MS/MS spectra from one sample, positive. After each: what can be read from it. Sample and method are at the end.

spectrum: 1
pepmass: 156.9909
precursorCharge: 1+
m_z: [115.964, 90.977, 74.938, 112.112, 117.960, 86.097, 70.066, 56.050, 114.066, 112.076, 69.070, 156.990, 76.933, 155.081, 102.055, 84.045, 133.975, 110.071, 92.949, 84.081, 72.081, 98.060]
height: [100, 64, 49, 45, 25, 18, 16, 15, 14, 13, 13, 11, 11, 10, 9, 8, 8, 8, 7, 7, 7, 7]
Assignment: Likely inorganic or metal-containing ion. A better scan would help confirm this. Confidence 0.78. Elutes at 5.7 min.

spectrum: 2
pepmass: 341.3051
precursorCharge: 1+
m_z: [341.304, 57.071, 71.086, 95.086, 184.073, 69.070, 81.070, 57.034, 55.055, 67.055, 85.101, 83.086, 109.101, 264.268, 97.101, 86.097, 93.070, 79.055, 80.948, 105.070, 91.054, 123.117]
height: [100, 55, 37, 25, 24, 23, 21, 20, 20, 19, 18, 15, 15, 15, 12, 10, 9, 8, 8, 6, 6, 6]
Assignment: Small ions: 123.117 C9H15+, 109.101 C8H13+, 105.070 C8H9+, 97.101 C7H13+, 95.086 C7H11+, 93.070 C7H9+, 91.054 C7H7+, 86.097 C5H12N+, 85.101 C6H13+, 83.086 C6H11+, 81.070 C6H9+, 79.055 C6H7+, 71.086 C5H11+, 69.070 C5H9+, 67.055 C5H7+, 57.071 C4H9+, 57.034 C3H5O+, 55.055 C4H7+. Elutes at 5.7 min.

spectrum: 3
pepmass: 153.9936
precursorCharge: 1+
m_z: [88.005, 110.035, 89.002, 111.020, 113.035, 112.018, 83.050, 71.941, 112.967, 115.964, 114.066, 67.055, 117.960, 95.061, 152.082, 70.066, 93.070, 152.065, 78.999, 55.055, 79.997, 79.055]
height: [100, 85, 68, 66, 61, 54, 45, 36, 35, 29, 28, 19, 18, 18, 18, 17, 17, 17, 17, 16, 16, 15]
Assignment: No confident match or formula. Elutes at 5.7 min.

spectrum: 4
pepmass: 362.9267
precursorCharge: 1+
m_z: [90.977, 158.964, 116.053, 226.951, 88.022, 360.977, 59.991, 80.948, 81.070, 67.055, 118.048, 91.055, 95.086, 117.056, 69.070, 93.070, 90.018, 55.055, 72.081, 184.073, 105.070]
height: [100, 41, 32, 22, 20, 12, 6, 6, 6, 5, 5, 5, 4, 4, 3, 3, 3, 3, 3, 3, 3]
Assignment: Likely inorganic or metal-containing ion. Confidence 0.80. Elutes at 5.8 min.

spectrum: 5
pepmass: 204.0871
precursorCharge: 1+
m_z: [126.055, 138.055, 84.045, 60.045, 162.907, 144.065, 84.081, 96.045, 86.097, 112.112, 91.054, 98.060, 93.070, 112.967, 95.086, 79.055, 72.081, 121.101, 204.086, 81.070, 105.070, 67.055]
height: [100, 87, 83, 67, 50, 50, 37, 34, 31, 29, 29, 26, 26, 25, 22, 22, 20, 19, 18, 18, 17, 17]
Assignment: [M+H-H2O]+ of C8H15NO6; best candidate, uncertain: N-acetylglucosamine, CC(=O)NC1C(O)OC(CO)C(O)C1O. Confidence 0.69. Elutes at 5.8 min.
Fragment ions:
- 60.045 = C2H6NO+
- 67.055 = C5H7+
- 72.081 = C4H10N+
- 79.055 = C6H7+
- 81.070 = C6H9+
- 84.045 = C4H6NO+
- 84.081 = C5H10N+
- 86.097 = C5H12N+
- 91.054 = C7H7+
- 93.070 = C7H9+
- 95.086 = C7H11+
- 96.045 = C5H6NO+
- 98.060 = C5H8NO+
- 126.055 = C6H8NO2+ (loss of C2H6O3)
- 138.055 = C7H8NO2+ (loss of CH6O3)
- 144.065 = C6H10NO3+ (loss of C2H4O2)
- 204.086 = precursor
Structure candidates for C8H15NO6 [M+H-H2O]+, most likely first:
- N-acetylglucosamine, CC(=O)NC1C(O)OC(CO)C(O)C1O 0.69
- N-Acetyl-D-Mannosamine, CC(=O)NC(C=O)C(O)C(O)C(O)CO 0.11
- not listed 0.20

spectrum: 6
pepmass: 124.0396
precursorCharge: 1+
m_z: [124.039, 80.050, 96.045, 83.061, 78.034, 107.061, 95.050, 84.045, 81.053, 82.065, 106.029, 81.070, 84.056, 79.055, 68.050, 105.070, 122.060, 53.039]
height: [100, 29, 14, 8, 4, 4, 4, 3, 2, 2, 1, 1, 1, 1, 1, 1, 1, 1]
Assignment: Tentatively nicotinic acid, O=C(O)c1cccnc1 or a related isomer (C6H5NO2, [M+H]+). Likely class: Pyridines and derivatives. Confidence 0.70. Elutes at 5.8 min.
Fragment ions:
- 78.034 = C5H4N+ (loss of CH2O2)
- 80.050 = C5H6N+ (loss of CO2)
- 96.045 = C5H6NO+ (loss of CO)
- 106.029 = C6H4NO+ (loss of H2O)
- 124.039 = precursor
Structure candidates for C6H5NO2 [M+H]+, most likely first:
- nicotinic acid, O=C(O)c1cccnc1 0.44
- not listed 0.56

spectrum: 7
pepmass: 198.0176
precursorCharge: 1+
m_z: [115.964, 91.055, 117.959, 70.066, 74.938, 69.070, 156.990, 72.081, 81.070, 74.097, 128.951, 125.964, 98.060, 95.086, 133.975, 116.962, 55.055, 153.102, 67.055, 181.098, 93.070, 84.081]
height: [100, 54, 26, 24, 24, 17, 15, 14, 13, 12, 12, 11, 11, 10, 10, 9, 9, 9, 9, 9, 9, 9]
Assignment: Likely inorganic or metal-containing ion. A better scan would help confirm this. Confidence 0.78. Elutes at 5.8 min.

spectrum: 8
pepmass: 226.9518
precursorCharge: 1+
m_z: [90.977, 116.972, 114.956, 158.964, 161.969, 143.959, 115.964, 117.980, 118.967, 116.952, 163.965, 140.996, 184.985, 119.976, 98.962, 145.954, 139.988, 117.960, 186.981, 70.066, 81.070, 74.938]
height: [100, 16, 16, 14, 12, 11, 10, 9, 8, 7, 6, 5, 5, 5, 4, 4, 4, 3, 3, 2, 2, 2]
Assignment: Likely inorganic or metal-containing ion. Confidence 0.80. Elutes at 5.8 min.

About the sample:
Source: Mus musculus
MS platform: Q Exactive Plus
Preparation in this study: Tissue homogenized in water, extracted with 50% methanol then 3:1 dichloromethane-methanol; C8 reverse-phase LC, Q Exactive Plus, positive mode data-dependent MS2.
Run details: intestine segment position: C; treatment: benznidazole; time: 10 days of treatment; health: acute Chagas disease (T. cruzi infected); material: large intestine tissue
Title: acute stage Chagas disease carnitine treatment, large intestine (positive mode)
